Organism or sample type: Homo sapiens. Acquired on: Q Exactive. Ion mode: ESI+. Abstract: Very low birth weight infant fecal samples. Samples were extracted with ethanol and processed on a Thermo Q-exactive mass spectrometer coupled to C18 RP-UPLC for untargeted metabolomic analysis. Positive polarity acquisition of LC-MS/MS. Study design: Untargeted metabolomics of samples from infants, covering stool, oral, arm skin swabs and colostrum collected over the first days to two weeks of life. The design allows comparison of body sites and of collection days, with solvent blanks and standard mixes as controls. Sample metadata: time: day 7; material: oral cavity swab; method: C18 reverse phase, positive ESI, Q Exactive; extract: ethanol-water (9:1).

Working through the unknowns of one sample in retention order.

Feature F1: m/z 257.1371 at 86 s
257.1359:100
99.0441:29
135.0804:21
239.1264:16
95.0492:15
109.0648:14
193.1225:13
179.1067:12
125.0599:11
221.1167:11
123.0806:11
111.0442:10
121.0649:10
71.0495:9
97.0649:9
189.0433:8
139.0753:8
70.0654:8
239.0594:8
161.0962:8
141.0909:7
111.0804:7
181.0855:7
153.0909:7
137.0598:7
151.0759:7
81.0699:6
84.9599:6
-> Losses from the precursor: H2O to 239.1264, 2 H2O to 221.1167. Small ions: 151.0759 C9H11O2+, 125.0599 C7H9O2+, 121.0649 C8H9O+, 111.0442 C6H7O2+, 109.0648 C7H9O+, 99.0441 C5H7O2+, 97.0649 C6H9O+, 95.0492 C6H7O+, 81.0699 C6H9+, 71.0495 C4H7O+, 70.0654 C4H8N+. Possible markers: 70.0654 (proline immonium).

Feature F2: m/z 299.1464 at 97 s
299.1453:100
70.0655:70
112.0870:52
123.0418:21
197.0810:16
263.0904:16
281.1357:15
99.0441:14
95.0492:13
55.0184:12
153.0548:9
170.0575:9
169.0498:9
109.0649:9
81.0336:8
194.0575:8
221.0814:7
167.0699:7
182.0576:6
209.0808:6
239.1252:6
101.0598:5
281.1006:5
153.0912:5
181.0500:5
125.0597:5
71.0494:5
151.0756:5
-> Losses from the precursor: H2O to 281.1357. Small ions: 112.0870 C5H10N3+, 109.0649 C7H9O+, 101.0598 C5H9O2+, 99.0441 C5H7O2+, 95.0492 C6H7O+, 81.0336 C5H5O+, 71.0494 C4H7O+, 70.0655 C4H8N+, 55.0184 C3H3O+. Possible markers: 70.0655 (proline immonium).

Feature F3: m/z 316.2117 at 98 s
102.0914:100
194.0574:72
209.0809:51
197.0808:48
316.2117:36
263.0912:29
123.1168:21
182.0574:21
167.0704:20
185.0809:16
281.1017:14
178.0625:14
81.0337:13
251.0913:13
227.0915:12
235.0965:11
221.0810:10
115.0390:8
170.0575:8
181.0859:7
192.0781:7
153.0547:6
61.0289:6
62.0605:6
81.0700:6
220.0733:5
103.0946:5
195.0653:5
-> The ion is C16H30NO5+. This scan alone may not settle the call. Some main peaks are unassigned, so the spectrum may be mixed.

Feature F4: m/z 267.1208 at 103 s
267.1203:100 precursor
209.1174:54 C12H17O3+ loss of H3NaO2
249.1485:46
249.1117:41
99.0441:37 C5H7O2+ loss of C7H13NaO3
191.1067:25 C12H15O2+ loss of H5NaO3
59.0496:23 C3H7O+
123.0805:23
109.0648:21 C7H9O+ loss of C5H11NaO4
189.1275:20
231.1382:20
167.1068:19 C10H15O2+ loss of C2H5NaO3
149.0964:19 C10H13O+ loss of C2H7NaO4
125.0598:18 C7H9O2+ loss of C5H11NaO3
111.0805:17 C7H11O+ loss of C5H9NaO4
121.1012:16 C9H13+ loss of C3H7NaO5
95.0492:16 C6H7O+ loss of C6H13NaO4
207.1382:16
141.0911:15 C8H13O2+ loss of C4H7NaO3
97.0649:14 C6H9O+ loss of C6H11NaO4
107.0857:14 C8H11+ loss of C4H9NaO5
93.0699:13 C7H9+ loss of C5H11NaO5
101.0597:12 C5H9O2+ loss of C7H11NaO3
85.0649:12 C5H9O+ loss of C7H11NaO4
139.0755:12 C8H11O2+ loss of C4H9NaO3
135.0804:12
81.0701:11 C6H9+ loss of C6H11NaO5
161.0963:11 C11H13O+ loss of CH7NaO4
-> Likely formula C12H20O5 ([M+Na]+, ion C12H20NaO5+).

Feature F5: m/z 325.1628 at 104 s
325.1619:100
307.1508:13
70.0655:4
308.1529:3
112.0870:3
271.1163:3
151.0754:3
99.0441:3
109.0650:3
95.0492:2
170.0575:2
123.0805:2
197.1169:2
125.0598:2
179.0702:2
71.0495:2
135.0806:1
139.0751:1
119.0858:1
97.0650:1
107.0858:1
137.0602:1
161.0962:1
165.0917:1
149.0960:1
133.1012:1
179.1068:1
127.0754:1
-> Small ions: 133.1012 C10H13+, 127.0754 C7H11O2+, 125.0598 C7H9O2+, 119.0858 C9H11+, 112.0870 C5H10N3+, 109.0650 C7H9O+, 107.0858 C8H11+, 99.0441 C5H7O2+, 97.0650 C6H9O+, 95.0492 C6H7O+, 71.0495 C4H7O+, 70.0655 C4H8N+. Possible markers: 70.0655 (proline immonium). Formula candidates: C13H21N6O4+, score 0.48.

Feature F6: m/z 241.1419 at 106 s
241.1416:100 precursor
99.0442:81 C5H7O2+ loss of C6H15NaO2
223.1331:46
111.0806:46 C7H11O+ loss of C4H11NaO3
181.0862:37
95.0493:36 C6H7O+ loss of C5H15NaO3
123.0806:29
135.0806:28
97.0649:28 C6H9O+ loss of C5H13NaO3
109.0650:26 C7H9O+ loss of C4H13NaO3
205.1226:25
71.0495:24 C4H7O+ loss of C7H15NaO3
177.0913:24
195.1018:21
163.1120:20 C11H15O+ loss of H7NaO3
127.0755:20 C7H11O2+ loss of C4H11NaO2
165.0913:20
181.1223:19 C11H17O2+ loss of H5NaO2
99.0805:18 C6H11O+ loss of C5H11NaO3
163.0757:17
107.0857:17 C8H11+ loss of C3H11NaO4
93.0700:16 C7H9+ loss of C4H13NaO4
125.0599:15 C7H9O2+ loss of C4H13NaO2
205.0865:14
95.0857:14 C7H11+ loss of C4H11NaO4
137.0963:14 C9H13O+ loss of C2H9NaO3
153.0912:13 C9H13O2+ loss of C2H9NaO2
141.0912:12 C8H13O2+ loss of C3H9NaO2
-> Likely formula C11H22O4 ([M+Na]+, ion C11H22NaO4+). This ion alone may not settle the call.

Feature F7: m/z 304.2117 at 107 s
137.0599:100 C8H9O2+ loss of C7H21NO3
139.0392:61 C7H7O3+ loss of C8H23NO2
151.0392:59 C8H7O3+ loss of C7H23NO2
179.0705:56
99.0442:44 C5H7O2+
251.1279:42
155.0341:39 C7H7O4+ loss of C8H23NO
269.1382:31
123.0442:30 C7H7O2+ loss of C8H23NO3
223.1332:25 C13H19O3+ loss of C2H11NO2
125.0600:23 C7H9O2+ loss of C8H21NO3
95.0492:22 C6H7O+
97.0649:22 C6H9O+
123.0806:22
101.0598:21 C5H9O2+
205.1231:20 C13H17O2+ loss of C2H13NO3
241.1437:20 C13H21O4+ loss of C2H9NO
109.0650:19 C7H9O+ loss of C8H21NO4
183.1016:19
169.0862:18
151.0755:17 C9H11O2+ loss of C6H19NO3
125.0960:17
111.0806:17 C7H11O+ loss of C8H19NO4
233.1176:17
165.0914:17 C10H13O2+ loss of C5H17NO3
268.1269:16
163.1120:16 C11H15O+ loss of C4H15NO4
209.1181:15 C12H17O3+ loss of C3H13NO2
-> Ion formula probably C15H30NO5+. This ion alone may not settle the call.

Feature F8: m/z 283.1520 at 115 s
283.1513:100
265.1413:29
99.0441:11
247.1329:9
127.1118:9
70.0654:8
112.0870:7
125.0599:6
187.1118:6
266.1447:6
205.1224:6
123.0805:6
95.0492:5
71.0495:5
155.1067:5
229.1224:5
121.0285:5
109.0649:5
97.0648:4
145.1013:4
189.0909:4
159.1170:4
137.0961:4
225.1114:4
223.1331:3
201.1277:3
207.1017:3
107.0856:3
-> Losses from the precursor: H2O to 265.1413. Small ions: 159.1170 C12H15+, 155.1067 C9H15O2+, 145.1013 C11H13+, 127.1118 C8H15O+, 112.0870 C5H10N3+, 107.0856 C8H11+, 99.0441 C5H7O2+, 97.0648 C6H9O+, 71.0495 C4H7O+, 70.0654 C4H8N+. Possible markers: 70.0654 (proline immonium).

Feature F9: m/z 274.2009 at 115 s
215.1280:100 C11H19O4+ loss of C3H9N
274.2010:50 precursor
256.1906:15 C14H26NO3+ loss of H2O
216.1313:13
239.1278:9
125.0961:9
211.1328:7 C12H19O3+ loss of C2H9NO
153.0910:7
95.0491:6 C6H7O+ loss of C8H21NO3
221.1174:6
111.0805:6 C7H11O+ loss of C7H17NO3
99.0440:6 C5H7O2+ loss of C9H21NO2
97.1012:6 C7H13+ loss of C7H15NO4
195.1016:5
181.0858:5
125.0598:5 C7H9O2+ loss of C7H19NO2
101.0597:4 C5H9O2+ loss of C9H19NO2
107.0855:4 C8H11+ loss of C6H17NO4
169.0861:4
179.1067:4 C11H15O2+ loss of C3H13NO2
123.0805:4
-> Likely formula C14H28NO4 ([M]+, ion C14H28NO4+).
Candidates for C14H28NO4 [M]+, with the chance of each: 2-(8-carboxyoctanoyloxy)ethyl-trimethylazanium, C[N+](C)(C)CCOC(=O)CCCCCCCC(=O)O (in silico), p=11%; not listed, p=89%

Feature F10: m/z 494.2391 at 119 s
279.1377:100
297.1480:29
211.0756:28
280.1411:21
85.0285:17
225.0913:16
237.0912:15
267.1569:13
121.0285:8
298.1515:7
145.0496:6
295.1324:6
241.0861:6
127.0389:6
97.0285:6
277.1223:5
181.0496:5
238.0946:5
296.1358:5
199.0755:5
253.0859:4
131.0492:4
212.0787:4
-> Likely formula C25H32O9 ([M+NH4]+, ion C25H36NO9+).

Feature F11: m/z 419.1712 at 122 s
167.0705:100 C9H11O3+
219.1018:76 C13H15O3+
231.1019:61 C14H15O3+ loss of C8H12O5
401.1602:54 C22H25O7+ loss of H2O
95.0492:47 C6H7O+
168.0738:46
183.0658:42 C9H11O4+
249.1126:41 C14H17O4+ loss of C8H10O4
99.0441:40 C5H7O2+
217.0865:38 C13H13O3+
109.0649:37 C7H9O+
123.0807:30
187.0756:29 C12H11O2+
137.0597:29 C8H9O2+
218.0936:28 C13H14O3+•
181.0498:28 C9H9O4+
209.1177:26 C12H17O3+
181.0860:26 C10H13O3+
123.0442:25 C7H7O2+
183.1019:24 C10H15O3+
135.0806:24
173.0602:24 C11H9O2+
177.0914:24 C11H13O2+
266.1166:23
125.0597:23 C7H9O2+
93.0699:22 C7H9+
192.0396:22
153.0914:22 C9H13O2+
-> Likely formula C22H26O8 ([M+H]+, ion C22H27O8+).
Candidates for C22H26O8 [M+H]+, with the chance of each: syringaresinol, COc1cc(C2OCC3C(c4cc(OC)c(O)c(OC)c4)OCC23)cc(OC)c1O, p=33%; not listed, p=67%

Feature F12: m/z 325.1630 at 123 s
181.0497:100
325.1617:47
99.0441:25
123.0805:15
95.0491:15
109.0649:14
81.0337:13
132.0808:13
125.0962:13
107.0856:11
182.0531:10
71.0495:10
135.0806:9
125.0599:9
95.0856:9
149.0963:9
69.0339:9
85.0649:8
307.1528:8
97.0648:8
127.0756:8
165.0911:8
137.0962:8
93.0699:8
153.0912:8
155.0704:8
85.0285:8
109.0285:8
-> Ion formula probably C15H26NaO6+.

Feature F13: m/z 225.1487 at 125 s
99.0441:100 C5H7O2+ loss of C8H14O
150.0911:100
149.0962:97 C10H13O+ loss of C3H8O2
207.1379:78 C13H19O2+ loss of H2O
125.0961:70
123.0805:59
107.0856:50 C8H11+ loss of C5H10O3
121.1012:47 C9H13+ loss of C4H8O3
119.0856:41 C9H11+ loss of C4H10O3
109.0649:34 C7H9O+ loss of C6H12O2
71.0494:34 C4H7O+ loss of C9H14O2
147.1169:34 C11H15+ loss of C2H6O3
167.1067:32 C10H15O2+ loss of C3H6O
189.1274:30 C13H17O+ loss of 2 H2O
165.1275:29 C11H17O+ loss of C2H4O2
111.0805:25 C7H11O+ loss of C6H10O2
116.0706:25
161.1325:25 C12H17+ loss of CH2O2 + H2O
137.0962:24 C9H13O+ loss of C4H8O2
97.0648:24 C6H9O+ loss of C7H12O2
95.0856:23 C7H11+ loss of C6H10O3
95.0492:23 C6H7O+ loss of C7H14O2
105.0699:23 C8H9+ loss of C5H12O3
161.0962:22 C11H13O+ loss of C2H8O2
168.1013:22
81.0700:21 C6H9+ loss of C7H12O3
93.0699:21 C7H9+ loss of C6H12O3
69.0338:20 C4H5O+ loss of C9H16O2
-> Likely formula C13H20O3 ([M+H]+, ion C13H21O3+).

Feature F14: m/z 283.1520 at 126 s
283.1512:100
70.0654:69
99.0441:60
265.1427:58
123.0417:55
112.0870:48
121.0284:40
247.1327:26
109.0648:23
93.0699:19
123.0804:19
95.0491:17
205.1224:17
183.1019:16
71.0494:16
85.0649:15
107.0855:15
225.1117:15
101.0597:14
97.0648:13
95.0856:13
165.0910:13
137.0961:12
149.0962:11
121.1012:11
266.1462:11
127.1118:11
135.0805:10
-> Losses from the precursor: H2O to 265.1427. Small ions: 127.1118 C8H15O+, 121.1012 C9H13+, 112.0870 C5H10N3+, 107.0855 C8H11+, 101.0597 C5H9O2+, 99.0441 C5H7O2+, 97.0648 C6H9O+, 95.0856 C7H11+, 93.0699 C7H9+, 85.0649 C5H9O+, 71.0494 C4H7O+, 70.0654 C4H8N+. Possible markers: 70.0654 (proline immonium).

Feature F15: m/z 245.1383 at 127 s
211.1330:100
125.0962:55
97.1012:43 C7H13+ loss of C5H8O5
193.1224:42
189.1122:40 C9H17O4+ loss of C3H4O
245.1383:31 precursor
125.0598:21 C7H9O2+ loss of C5H12O3
95.0856:18 C7H11+ loss of C5H10O5
83.0856:12 C6H11+ loss of C6H10O5
107.0856:12 C8H11+ loss of C4H10O5
227.1280:11 C12H19O4+ loss of H2O
165.1275:11 C11H17O+ loss of CH4O4
123.0805:10
171.1017:9 C9H15O3+ loss of C3H6O2
55.0547:9 C4H7+ loss of C8H14O5
71.0494:9 C4H7O+ loss of C8H14O4
57.0340:8 C3H5O+ loss of C9H16O4
81.0700:8 C6H9+ loss of C6H12O5
67.0546:7 C5H7+ loss of C7H14O5
183.1379:7 C11H19O2+ loss of CH2O3
135.0804:6
93.0700:6 C7H9+ loss of C5H12O5
126.0995:5
99.0440:5 C5H7O2+ loss of C7H14O3
175.1119:5
79.0544:5 C6H7+ loss of C6H14O5
121.0648:5 C8H9O+ loss of C4H12O4
190.1155:5
-> The ion is C12H21O5+.

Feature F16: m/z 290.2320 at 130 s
227.1644:100 C13H23O3+ loss of C2H9NO
209.1538:72 C13H21O2+ loss of C2H11NO2
127.1118:64 C8H15O+ loss of C7H17NO3
109.1013:49 C8H13+ loss of C7H19NO4
151.1118:19 C10H15O+ loss of C5H17NO3
228.1678:17
191.1431:17 C13H19O+ loss of C2H13NO3
123.0805:16
210.1571:11
71.0494:10 C4H7O+
99.0441:10 C5H7O2+ loss of C10H25NO2
85.0649:10 C5H9O+
133.1012:9 C10H13+ loss of C5H19NO4
173.1326:9 C13H17+ loss of C2H15NO4
125.0961:8
149.1326:7 C11H17+ loss of C4H15NO4
167.1431:7
127.0754:6 C7H11O2+ loss of C8H21NO2
128.1151:6
99.0805:5 C6H11O+ loss of C9H21NO3
153.0911:5 C9H13O2+ loss of C6H19NO2
121.1012:5 C9H13+ loss of C6H19NO4
107.0856:5 C8H11+ loss of C7H21NO4
195.1015:5
135.0805:5
110.1046:4
-> Likely formula C15H28O4 ([M+NH4]+, ion C15H32NO4+).

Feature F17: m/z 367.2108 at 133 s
367.2108:100 precursor
99.0441:15 C5H7O2+
109.0649:7 C7H9O+
349.2009:6
95.0492:5 C6H7O+
153.0911:5 C9H13O2+
211.0945:5 C9H16NaO4+ loss of C9H16O2
123.0805:4
107.0856:4 C8H11+
165.0912:4 C10H13O2+
93.0699:4 C7H9+
183.1020:4 C10H15O3+ loss of C8H17NaO3
149.0964:4 C10H13O+
236.1395:3
135.0805:3
85.0649:3 C5H9O+
127.0755:3 C7H11O2+
99.0806:3 C6H11O+
111.0806:3 C7H11O+
349.1628:3
81.0701:3 C6H9+
125.0596:3 C7H9O2+
71.0495:3 C4H7O+
125.0963:3
97.0649:3 C6H9O+
95.0856:3 C7H11+
119.0857:3 C9H11+
331.1908:3
-> Likely formula C18H32O6 ([M+Na]+, ion C18H32NaO6+). This scan alone may not settle the call.

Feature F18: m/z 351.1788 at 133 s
351.1783:100 precursor
99.0442:13 C5H7O2+
125.0962:9
59.0496:8 C3H7O+
109.0650:8 C7H9O+
183.1018:7 C10H15O3+ loss of C7H13NaO3
107.0855:7 C8H11+
149.0964:7 C10H13O+
123.0806:7
167.1067:5 C10H15O2+ loss of C7H13NaO4
135.0806:5
93.0700:5 C7H9+
165.0912:5 C10H13O2+ loss of C7H15NaO4
95.0492:5 C6H7O+
195.1015:5 C11H15O3+ loss of C6H13NaO3
119.0856:5 C9H11+
95.0855:5 C7H11+
333.2061:4
153.0911:4 C9H13O2+ loss of C8H15NaO4
97.0650:4 C6H9O+
125.0599:4 C7H9O2+
101.0599:4 C5H9O2+
293.1741:4
81.0701:4 C6H9+
121.0649:4 C8H9O+
209.1172:4 C12H17O3+ loss of C5H11NaO3
333.1682:4 C17H26NaO5+ loss of H2O
111.0805:4 C7H11O+
-> Ion formula probably C17H28NaO6+. This scan alone may not settle the call.

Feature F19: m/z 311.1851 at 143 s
209.1174:100 C12H17O3+ loss of C5H10O2
125.0598:69 C7H9O2+ loss of C10H18O3
311.1827:41 precursor
125.0961:40
107.0856:37 C8H11+
293.1739:33 C17H25O4+ loss of H2O
123.0805:32
95.0856:31 C7H11+
163.1119:30 C11H15O+ loss of C6H12O4
121.1012:29 C9H13+ loss of C8H14O5
109.1013:29 C8H13+
99.0441:27 C5H7O2+
181.1224:27 C11H17O2+ loss of C6H10O3
71.0495:26 C4H7O+
93.0699:26 C7H9+
109.0649:24 C7H9O+
119.0856:24 C9H11+ loss of C8H16O5
153.0912:22 C9H13O2+ loss of C8H14O3
81.0701:21 C6H9+
111.0805:21 C7H11O+
127.1118:21 C8H15O+ loss of C9H12O4
225.1125:21 C12H17O4+ loss of C5H10O
97.0648:20 C6H9O+
275.1639:20 C17H23O3+ loss of 2 H2O
69.0338:19 C4H5O+
137.0962:19 C9H13O+ loss of C8H14O4
99.0805:18 C6H11O+
133.1012:18 C10H13+ loss of C7H14O5
-> Ion formula probably C17H27O5+. This scan alone may not settle the call.
